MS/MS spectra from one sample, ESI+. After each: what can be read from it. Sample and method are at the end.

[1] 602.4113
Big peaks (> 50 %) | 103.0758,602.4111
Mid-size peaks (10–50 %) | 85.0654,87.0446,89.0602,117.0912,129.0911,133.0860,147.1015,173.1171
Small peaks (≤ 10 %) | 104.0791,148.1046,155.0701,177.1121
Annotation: Best ion formula, uncertain: C28H60NO12+. Confidence 0.60. Retention time: 213 s.
Ranked candidates for C28H56O12 [M+NH4]+: C=CCOCCOCCOCCOCCOCCOCCOCCOCCOCCOCCOCCOC(C)C, p=11% | other, p=89%
Peak formulas, by exact mass: m/z 602.4111 C28H60NO12+ precursor | m/z 177.1121 C8H17O4+ | m/z 173.1171 C9H17O3+ | m/z 147.1015 C7H15O3+ | m/z 129.0911 C7H13O2+ | m/z 117.0912 C6H13O2+ | m/z 103.0758 C5H11O2+ | m/z 89.0602 C4H9O2+ | m/z 87.0446 C4H7O2+ | m/z 85.0654 C5H9O+

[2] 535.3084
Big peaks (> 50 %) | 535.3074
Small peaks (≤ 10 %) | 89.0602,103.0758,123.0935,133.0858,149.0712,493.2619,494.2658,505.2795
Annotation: Tentatively C=CCOCCOCCOCCOCCOCCOCCOCCOCCOCCOCCOC (C24H48O11, [M+Na]+). Confidence 0.56. Retention time: 214 s.
Ranked candidates for C24H48O11 [M+Na]+: C=CCOCCOCCOCCOCCOCCOCCOCCOCCOCCOCCOC, p=56% | other, p=44%
Peak formulas, by exact mass: m/z 535.3074 C24H48NaO11+ precursor | m/z 493.2619 C21H42NaO11+ | m/z 103.0758 C5H11O2+ | m/z 89.0602 C4H9O2+

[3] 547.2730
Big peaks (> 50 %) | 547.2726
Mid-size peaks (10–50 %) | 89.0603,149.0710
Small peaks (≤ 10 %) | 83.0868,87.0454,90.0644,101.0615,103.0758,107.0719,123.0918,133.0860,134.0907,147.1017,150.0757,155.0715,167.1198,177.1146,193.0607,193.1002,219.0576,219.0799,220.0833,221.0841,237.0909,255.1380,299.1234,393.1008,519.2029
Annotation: Likely formula C24H44O12 ([M+Na]+, ion C24H44NaO12+). This ion alone may not settle the call. Confidence 0.87. Retention time: 214 s.
Peak formulas, by exact mass: m/z 547.2726 C24H44NaO12+ precursor | m/z 393.1008 C13H22NaO12+ | m/z 177.1146 C8H17O4+ | m/z 147.1017 C7H15O3+ | m/z 107.0719 C4H11O3+ | m/z 103.0758 C5H11O2+ | m/z 101.0615 C5H9O2+ | m/z 89.0603 C4H9O2+ | m/z 87.0454 C4H7O2+ | m/z 83.0868 C6H11+

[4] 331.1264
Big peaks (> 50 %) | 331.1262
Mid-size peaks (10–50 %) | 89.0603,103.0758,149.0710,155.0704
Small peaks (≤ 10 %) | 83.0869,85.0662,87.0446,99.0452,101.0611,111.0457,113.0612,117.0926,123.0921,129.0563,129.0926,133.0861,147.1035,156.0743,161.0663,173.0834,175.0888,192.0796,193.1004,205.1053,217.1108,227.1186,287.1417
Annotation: Best ion formula, uncertain: C15H20N2NaO5+. Confidence 0.67. Retention time: 217 s.
Peak formulas, by exact mass: m/z 331.1262 C15H20N2NaO5+ precursor | m/z 205.1053 C9H17O5+ | m/z 175.0888 C10H11N2O+ | m/z 149.0710 C8H9N2O+ | m/z 147.1035 C7H15O3+ | m/z 129.0926 C7H13O2+ | m/z 129.0563 C6H9O3+ | m/z 123.0921 C7H11N2+ | m/z 117.0926 C6H13O2+ | m/z 113.0612 C6H9O2+ | m/z 111.0457 C6H7O2+ | m/z 103.0758 C5H11O2+ | m/z 101.0611 C5H9O2+ | m/z 99.0452 C5H7O2+ | m/z 89.0603 C4H9O2+ | m/z 87.0446 C4H7O2+ | m/z 85.0662 C5H9O+ | m/z 83.0869 C6H11+

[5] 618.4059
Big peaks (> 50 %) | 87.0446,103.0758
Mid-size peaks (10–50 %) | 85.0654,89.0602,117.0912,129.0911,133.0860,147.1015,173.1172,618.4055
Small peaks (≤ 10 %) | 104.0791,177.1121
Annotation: Tentatively C=CCOCCOCCOCCOCCOCCOCCOCCOCCOCCOCCOCCOCCOC (C28H56O13, [M+NH4]+). Confidence 0.58. Retention time: 217 s.
Ranked candidates for C28H56O13 [M+NH4]+: C=CCOCCOCCOCCOCCOCCOCCOCCOCCOCCOCCOCCOCCOC, p=58% | COCCOCCOCCOCCOCCOCCOCCOCCOCCOCCOCCOC1CCCCO1, p=5% | C=COCCCOCCOCCOCCOCCOCCOCCOCCOCCOCCOCCOCCOC, p=3% | other, p=34%
Peak formulas, by exact mass: m/z 618.4055 C28H60NO13+ precursor | m/z 177.1121 C8H17O4+ | m/z 173.1172 C9H17O3+ | m/z 147.1015 C7H15O3+ | m/z 129.0911 C7H13O2+ | m/z 117.0912 C6H13O2+ | m/z 103.0758 C5H11O2+ | m/z 89.0602 C4H9O2+ | m/z 87.0446 C4H7O2+ | m/z 85.0654 C5H9O+

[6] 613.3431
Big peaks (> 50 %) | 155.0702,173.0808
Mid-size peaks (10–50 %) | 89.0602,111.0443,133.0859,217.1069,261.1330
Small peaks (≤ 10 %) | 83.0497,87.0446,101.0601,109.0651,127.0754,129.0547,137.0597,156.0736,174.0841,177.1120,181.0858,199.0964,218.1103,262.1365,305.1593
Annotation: Best ion formula, uncertain: C28H53O14+. Confidence 0.90. Retention time: 217 s.
Peak formulas, by exact mass: m/z 305.1593 C14H25O7+ | m/z 261.1330 C12H21O6+ | m/z 217.1069 C10H17O5+ | m/z 199.0964 C10H15O4+ | m/z 137.0597 C8H9O2+ | m/z 129.0547 C6H9O3+ | m/z 127.0754 C7H11O2+ | m/z 111.0443 C6H7O2+ | m/z 109.0651 C7H9O+ | m/z 101.0601 C5H9O2+ | m/z 89.0602 C4H9O2+ | m/z 87.0446 C4H7O2+ | m/z 83.0497 C5H7O+

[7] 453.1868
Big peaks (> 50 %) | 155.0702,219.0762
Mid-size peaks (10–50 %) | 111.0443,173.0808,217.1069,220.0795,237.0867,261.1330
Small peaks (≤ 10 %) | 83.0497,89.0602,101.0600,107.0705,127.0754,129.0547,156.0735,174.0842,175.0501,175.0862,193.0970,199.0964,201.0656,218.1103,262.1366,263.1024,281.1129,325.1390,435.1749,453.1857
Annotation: Small ions: 89.0602 C4H9O2+. Ranked ion formulas (unconfirmed): C25H29N2O4S+, score 0.12. Retention time: 217 s.

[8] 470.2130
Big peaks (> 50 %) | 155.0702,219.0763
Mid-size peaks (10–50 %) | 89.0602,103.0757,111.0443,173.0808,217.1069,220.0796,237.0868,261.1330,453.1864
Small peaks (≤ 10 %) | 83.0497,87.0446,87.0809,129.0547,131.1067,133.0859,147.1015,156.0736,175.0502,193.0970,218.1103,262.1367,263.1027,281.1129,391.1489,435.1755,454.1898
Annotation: Neutral losses: NH3 to 453.1864. Small ions: 89.0602 C4H9O2+, 87.0446 C4H7O2+. Commonly read as 89.0602 (polyethylene glycol unit), though other structures fit. Ranked ion formulas (unconfirmed): C25H32N3O4S+, score 0.32. Retention time: 219 s.

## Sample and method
Organism: Homo sapiens
MS platform: Q Exactive
Preparation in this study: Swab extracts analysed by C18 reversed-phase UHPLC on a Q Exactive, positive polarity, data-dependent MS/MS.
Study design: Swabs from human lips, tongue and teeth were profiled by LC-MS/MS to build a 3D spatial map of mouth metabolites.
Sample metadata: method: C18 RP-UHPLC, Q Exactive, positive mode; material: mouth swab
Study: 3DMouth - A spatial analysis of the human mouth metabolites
